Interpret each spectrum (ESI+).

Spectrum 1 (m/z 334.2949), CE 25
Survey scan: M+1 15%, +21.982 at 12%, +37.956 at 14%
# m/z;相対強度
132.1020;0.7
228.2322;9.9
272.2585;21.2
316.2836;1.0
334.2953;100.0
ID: The ion is C18H40NO4+. Observed at 54 s.

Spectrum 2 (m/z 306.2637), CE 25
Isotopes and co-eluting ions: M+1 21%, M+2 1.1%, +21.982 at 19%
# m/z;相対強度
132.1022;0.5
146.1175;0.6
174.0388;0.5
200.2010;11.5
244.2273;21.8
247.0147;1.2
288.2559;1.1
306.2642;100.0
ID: Tentatively 2-[2-[2-(2-hydroxyethoxy)ethyl-octylamino]ethoxy]ethanol, CCCCCCCCN(CCOCCO)CCOCCO (C16H35NO4, [M+H]+). (p = 0.67). Observed at 51 s.
Fragment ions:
  200.2010 = C12H26NO+
  244.2273 = C14H30NO2+
  306.2642 = C16H36NO4+ precursor
Candidates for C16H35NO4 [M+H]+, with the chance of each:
  2-[2-[2-(2-hydroxyethoxy)ethyl-octylamino]ethoxy]ethanol, CCCCCCCCN(CCOCCO)CCOCCO 0.67
  other 0.33

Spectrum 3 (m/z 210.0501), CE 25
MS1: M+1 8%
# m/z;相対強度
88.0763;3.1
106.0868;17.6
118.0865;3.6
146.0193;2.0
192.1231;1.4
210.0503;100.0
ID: No formula scored well. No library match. Observed at 50 s.

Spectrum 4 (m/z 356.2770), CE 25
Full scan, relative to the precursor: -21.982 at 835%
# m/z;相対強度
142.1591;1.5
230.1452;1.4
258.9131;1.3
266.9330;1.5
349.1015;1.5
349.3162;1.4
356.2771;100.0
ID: The ion is C18H39NNaO4+. Another ion of the same compound would help confirm this. Observed at 54 s.

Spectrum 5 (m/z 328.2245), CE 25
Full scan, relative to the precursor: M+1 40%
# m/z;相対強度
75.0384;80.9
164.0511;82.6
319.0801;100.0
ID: The ion is C16H35KNO3+. Another ion of the same compound would help confirm this. Observed at 54 s.

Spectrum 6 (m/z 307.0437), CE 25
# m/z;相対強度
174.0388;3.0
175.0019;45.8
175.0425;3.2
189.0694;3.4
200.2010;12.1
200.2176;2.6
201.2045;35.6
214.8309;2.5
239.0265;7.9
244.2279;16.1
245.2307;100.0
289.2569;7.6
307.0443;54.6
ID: Ion formula probably C10H12KN4O5+. Another ion of the same compound would help confirm this. The spectrum may be mixed. Observed at 51 s.

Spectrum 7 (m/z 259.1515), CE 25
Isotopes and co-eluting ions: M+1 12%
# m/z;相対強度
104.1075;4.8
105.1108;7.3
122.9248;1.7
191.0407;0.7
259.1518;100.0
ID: The ion is C11H24NaO5+. Another ion of the same compound would help confirm this. Observed at 50 s.

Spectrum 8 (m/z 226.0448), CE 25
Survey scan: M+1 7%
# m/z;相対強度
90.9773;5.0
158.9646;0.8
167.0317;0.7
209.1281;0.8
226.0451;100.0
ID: Likely inorganic or metal-containing ion. This scan alone may not settle the call. (p = 0.78). Observed at 48 s.

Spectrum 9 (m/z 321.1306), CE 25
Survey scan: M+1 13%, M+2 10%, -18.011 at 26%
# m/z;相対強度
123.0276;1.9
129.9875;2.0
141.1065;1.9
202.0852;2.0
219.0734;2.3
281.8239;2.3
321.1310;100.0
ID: Ion formula probably C12H26KO7+. Another ion of the same compound would help confirm this. Observed at 51 s.

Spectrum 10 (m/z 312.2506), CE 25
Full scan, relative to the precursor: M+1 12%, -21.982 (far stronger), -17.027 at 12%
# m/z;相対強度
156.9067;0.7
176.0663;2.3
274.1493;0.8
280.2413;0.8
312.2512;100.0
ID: The ion is C16H35NNaO3+. Another ion of the same compound would help confirm this. Observed at 53 s.

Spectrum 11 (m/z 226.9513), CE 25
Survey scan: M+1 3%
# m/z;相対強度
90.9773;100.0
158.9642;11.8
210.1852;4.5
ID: Reads as salt cluster ion (C3HO4F3Na3+). (p = 0.97). Observed at 48 s.

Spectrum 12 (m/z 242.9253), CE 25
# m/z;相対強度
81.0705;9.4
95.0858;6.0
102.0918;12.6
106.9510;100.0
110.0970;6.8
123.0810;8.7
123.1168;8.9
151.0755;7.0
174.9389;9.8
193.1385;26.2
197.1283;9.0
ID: Reads as salt cluster ion (C3H3O6Na3K+). This scan alone may not settle the call. (p = 0.95) The spectrum may be mixed. Observed at 52 s.

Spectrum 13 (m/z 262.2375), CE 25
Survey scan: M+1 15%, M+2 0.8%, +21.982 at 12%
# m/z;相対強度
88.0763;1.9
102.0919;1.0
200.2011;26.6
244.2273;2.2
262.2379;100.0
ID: Tentatively 2-[2-(2-hydroxyethoxy)ethyl-octylamino]ethanol, CCCCCCCCN(CCO)CCOCCO (C14H31NO3, [M+H]+). Class: Organonitrogen compounds. (p = 0.69). Observed at 49 s.
Fragment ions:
  88.0763 = C4H10NO+
  200.2011 = C12H26NO+
  244.2273 = C14H30NO2+
  262.2379 = C14H32NO3+ precursor
Candidates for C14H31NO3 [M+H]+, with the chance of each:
  2-[2-(2-hydroxyethoxy)ethyl-octylamino]ethanol, CCCCCCCCN(CCO)CCOCCO 0.69
  other 0.31

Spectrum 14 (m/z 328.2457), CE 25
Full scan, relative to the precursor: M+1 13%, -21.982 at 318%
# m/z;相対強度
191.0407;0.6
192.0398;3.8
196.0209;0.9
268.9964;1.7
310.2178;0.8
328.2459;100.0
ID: Ion formula probably C16H35NNaO4+. Another ion of the same compound would help confirm this. Observed at 50 s.

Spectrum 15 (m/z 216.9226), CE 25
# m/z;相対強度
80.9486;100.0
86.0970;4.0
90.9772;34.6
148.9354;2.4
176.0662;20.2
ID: Reads as salt cluster ion (C2H2O4ClNa4+). (p = 0.97). Observed at 49 s.

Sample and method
Species: Homo sapiens
Instrument: Thermo Q Exactive Orbitrap
Run details: a blank or control run
Sample metadata: medium: DMEM with 10% fetal bovine serum; material: renal cancer cells; method: positive ion mode; strain: RCC4; genotype: control shRNA (shNC); extract: methanol-chloroform lipid extraction
Study: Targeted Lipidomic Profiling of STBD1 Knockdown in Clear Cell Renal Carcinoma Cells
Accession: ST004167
